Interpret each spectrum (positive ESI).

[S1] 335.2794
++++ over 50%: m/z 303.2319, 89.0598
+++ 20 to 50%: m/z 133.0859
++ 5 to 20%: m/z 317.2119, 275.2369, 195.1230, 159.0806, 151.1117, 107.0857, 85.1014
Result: Ion C18H39O5+, likely [M+H]+ of C18H38O5; structure open. Likely class: Organooxygen compounds. Eluted at 10.2 min.
Assigned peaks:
- 85.1014 = C6H13+
- 107.0857 = C8H11+
- 151.1117 = C10H15O+ (C8H24O4 lost)
- 195.1230 = C8H19O5+ (C10H20 lost)
Structure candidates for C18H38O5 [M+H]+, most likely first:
- 2-[2-[2-(2-decoxyethoxy)ethoxy]ethoxy]ethanol, CCCCCCCCCCOCCOCCOCCOCCO, p=0.18
- something else, p=0.82

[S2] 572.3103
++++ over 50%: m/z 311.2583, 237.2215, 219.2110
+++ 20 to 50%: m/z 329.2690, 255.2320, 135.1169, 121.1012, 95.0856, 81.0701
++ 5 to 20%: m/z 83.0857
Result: Likely the lipid SQMG 16:1 (C25H46O11S, [M+NH4]+). Eluted at 10.3 min.
Assigned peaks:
- 81.0701 = C6H9+
- 83.0857 = C6H11+
- 95.0856 = C7H11+
- 135.1169 = C10H15+
- 219.2110 = C16H27+
- 237.2215 = C16H29O+
- 255.2320 = C16H31O2+
- 311.2583 = C19H35O3+
- 329.2690 = C19H37O4+

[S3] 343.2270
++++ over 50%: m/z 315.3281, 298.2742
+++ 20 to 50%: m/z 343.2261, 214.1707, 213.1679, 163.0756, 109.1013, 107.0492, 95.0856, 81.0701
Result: Ion formula C22H31O3+; adduct and structure open. Eluted at 10.4 min.
Assigned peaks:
- 81.0701 = C6H9+
- 95.0856 = C7H11+
- 107.0492 = C7H7O+
- 109.1013 = C8H13+
- 163.0756 = C10H11O2+ (C12H20O lost)
- 343.2261 = C22H31O3+ (precursor)

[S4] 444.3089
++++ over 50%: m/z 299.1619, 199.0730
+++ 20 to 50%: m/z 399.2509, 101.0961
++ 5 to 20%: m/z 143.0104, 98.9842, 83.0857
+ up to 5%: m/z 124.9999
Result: Ion C20H47NO7P+, likely [M+NH4]+ of C20H43O7P; structure open. Eluted at 10.3 min.
Assigned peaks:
- 83.0857 = C6H11+
- 98.9842 = H4O4P+
- 101.0961 = C6H13O+
- 124.9999 = C2H6O4P+
- 143.0104 = C2H8O5P+
- 199.0730 = C6H16O5P+
- 299.1619 = C12H28O6P+ (C8H19NO lost)
- 399.2509 = C18H40O7P+ (C2H7N lost)
Structure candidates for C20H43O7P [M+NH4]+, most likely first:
- CCCCCCOCCOP(=O)(OCCOCCCC)OCCOCCCC (in silico), p=0.10
- something else, p=0.90

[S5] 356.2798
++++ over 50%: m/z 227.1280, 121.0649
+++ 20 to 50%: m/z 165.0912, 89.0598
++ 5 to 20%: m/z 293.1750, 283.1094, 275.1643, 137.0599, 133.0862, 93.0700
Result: Tentatively CC(C)(C)CC(C)(C)c1ccc(OCCOCCOCCO)cc1 (C20H34O4, [M+NH4]+). Eluted at 10.3 min.
Assigned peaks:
- 93.0700 = C7H9+
- 121.0649 = C8H9O+
- 137.0599 = C8H9O2+
- 165.0912 = C10H13O2+ (C10H25NO2 lost)
- 227.1280 = C12H19O4+ (C8H19N lost)
Structure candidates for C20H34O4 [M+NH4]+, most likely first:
- CC(C)(C)CC(C)(C)c1ccc(OCCOCCOCCO)cc1, p=0.60
- CCCCCC(C)(C)c1ccc(OCCOCCOCCO)cc1, p=0.06
- something else, p=0.34

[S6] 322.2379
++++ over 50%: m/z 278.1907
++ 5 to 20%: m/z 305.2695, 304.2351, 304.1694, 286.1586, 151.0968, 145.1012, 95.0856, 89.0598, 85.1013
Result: Ion C19H32NO3+, likely [M+NH4]+ of C19H28O3; structure open. Much of the strong signal is not assigned to this ion. Eluted at 10.3 min.

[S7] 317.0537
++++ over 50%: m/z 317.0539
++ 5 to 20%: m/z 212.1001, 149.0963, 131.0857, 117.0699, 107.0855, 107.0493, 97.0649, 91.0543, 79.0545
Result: Fragments with one fitting formula: 107.0855 C8H11+, 107.0493 C7H7O+, 97.0649 C6H9O+, 91.0543 C7H7+, 79.0545 C6H7+. Possible markers: 91.0543 (benzyl or tropylium). Eluted at 10.3 min.

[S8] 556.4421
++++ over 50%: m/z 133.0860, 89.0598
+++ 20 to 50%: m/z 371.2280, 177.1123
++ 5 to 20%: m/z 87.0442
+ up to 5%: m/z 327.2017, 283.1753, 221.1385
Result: [M+NH4]+ of C28H58O9; probably Octaethylene glycol monododecyl ether, CCCCCCCCCCCCOCCOCCOCCOCCOCCOCCOCCOCCO or a near isomer. Likely class: Organooxygen compounds. Eluted at 10.5 min.
Assigned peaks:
- 87.0442 = C4H7O2+
- 89.0598 = C4H9O2+
- 177.1123 = C8H17O4+
- 283.1753 = C12H27O7+
- 371.2280 = C16H35O9+ (C12H27N lost)
Structure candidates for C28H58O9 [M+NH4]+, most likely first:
- Octaethylene glycol monododecyl ether, CCCCCCCCCCCCOCCOCCOCCOCCOCCOCCOCCOCCO, p=0.74
- something else, p=0.26

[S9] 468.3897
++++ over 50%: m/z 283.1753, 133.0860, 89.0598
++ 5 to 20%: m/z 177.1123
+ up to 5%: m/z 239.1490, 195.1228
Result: Ion C24H54NO7+, likely [M+NH4]+ of C24H50O7; structure open. Likely class: Organooxygen compounds. Eluted at 10.5 min.
Assigned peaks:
- 195.1228 = C8H19O5+
- 239.1490 = C10H23O6+
- 283.1753 = C12H27O7+ (C12H27N lost)
Structure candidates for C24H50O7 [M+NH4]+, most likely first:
- Hexaethylene glycol monododecyl ether, CCCCCCCCCCCCOCCOCCOCCOCCOCCOCCO, p=0.29
- CCCCCCCCCCC(C)OCCOCCOCCOCCOCCOCCO (in silico), p=0.05
- something else, p=0.66

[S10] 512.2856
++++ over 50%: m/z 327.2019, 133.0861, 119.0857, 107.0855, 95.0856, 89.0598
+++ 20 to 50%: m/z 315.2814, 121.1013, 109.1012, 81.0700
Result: Tentative composition C26H42NO9+. Eluted at 10.4 min.
Assigned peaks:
- 81.0700 = C6H9+
- 89.0598 = C4H9O2+
- 95.0856 = C7H11+
- 107.0855 = C8H11+
- 109.1012 = C8H13+
- 119.0857 = C9H11+
- 327.2019 = C14H31O8+ (C12H11NO lost)

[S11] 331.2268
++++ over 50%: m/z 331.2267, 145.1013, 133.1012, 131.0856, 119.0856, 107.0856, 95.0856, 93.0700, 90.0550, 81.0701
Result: Ion formula C21H31O3+; adduct and structure open. Eluted at 10.4 min.
Assigned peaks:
- 81.0701 = C6H9+
- 93.0700 = C7H9+
- 95.0856 = C7H11+
- 107.0856 = C8H11+
- 119.0856 = C9H11+
- 131.0856 = C10H11+
- 331.2267 = C21H31O3+ (precursor)

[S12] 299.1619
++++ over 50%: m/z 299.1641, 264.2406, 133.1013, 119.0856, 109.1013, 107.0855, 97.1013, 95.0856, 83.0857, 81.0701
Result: Tentative composition C17H24NaO3+. This scan alone may not settle the call. Eluted at 10.4 min.
Assigned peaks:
- 81.0701 = C6H9+
- 83.0857 = C6H11+
- 95.0856 = C7H11+
- 97.1013 = C7H13+
- 107.0855 = C8H11+ (C9H13NaO3 lost)
- 109.1013 = C8H13+ (C9H11NaO3 lost)
- 119.0856 = C9H11+ (C8H13NaO3 lost)
- 299.1641 = C17H24NaO3+ (precursor)

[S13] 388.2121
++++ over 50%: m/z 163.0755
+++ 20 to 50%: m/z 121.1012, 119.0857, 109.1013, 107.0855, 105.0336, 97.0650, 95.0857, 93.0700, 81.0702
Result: Tentative composition C22H30NO5+. Eluted at 10.4 min.
Assigned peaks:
- 81.0702 = C6H9+
- 93.0700 = C7H9+
- 95.0857 = C7H11+
- 97.0650 = C6H9O+
- 105.0336 = C7H5O+
- 107.0855 = C8H11+
- 109.1013 = C8H13+
- 119.0857 = C9H11+
- 163.0755 = C10H11O2+

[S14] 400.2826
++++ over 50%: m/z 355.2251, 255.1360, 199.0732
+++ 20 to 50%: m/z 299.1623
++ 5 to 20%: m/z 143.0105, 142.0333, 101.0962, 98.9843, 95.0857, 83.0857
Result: Tentative composition C18H43NO6P+. Eluted at 10.3 min.
Assigned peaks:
- 83.0857 = C6H11+
- 95.0857 = C7H11+
- 98.9843 = H4O4P+
- 101.0962 = C6H13O+
- 143.0105 = C2H8O5P+
- 199.0732 = C6H16O5P+
- 255.1360 = C10H24O5P+ (C8H19NO lost)
- 299.1623 = C12H28O6P+ (C6H15N lost)
- 355.2251 = C16H36O6P+ (C2H7N lost)

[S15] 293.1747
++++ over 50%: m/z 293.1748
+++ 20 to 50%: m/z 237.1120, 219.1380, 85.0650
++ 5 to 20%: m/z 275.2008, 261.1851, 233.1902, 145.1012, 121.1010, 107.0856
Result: Ion C17H25O4+, likely [M+H]+ of C17H24O4; structure open. Eluted at 10.4 min.
Assigned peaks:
- 85.0650 = C5H9O+
- 107.0856 = C8H11+ (C9H14O4 lost)
- 219.1380 = C14H19O2+ (C3H6O2 lost)
- 237.1120 = C13H17O4+ (C4H8 lost)
- 293.1748 = C17H25O4+ (precursor)

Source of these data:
Source given for the study: Ocean Environmental Samples
Mass spectrometer: Q Exactive
Method: Q Exactive
Title: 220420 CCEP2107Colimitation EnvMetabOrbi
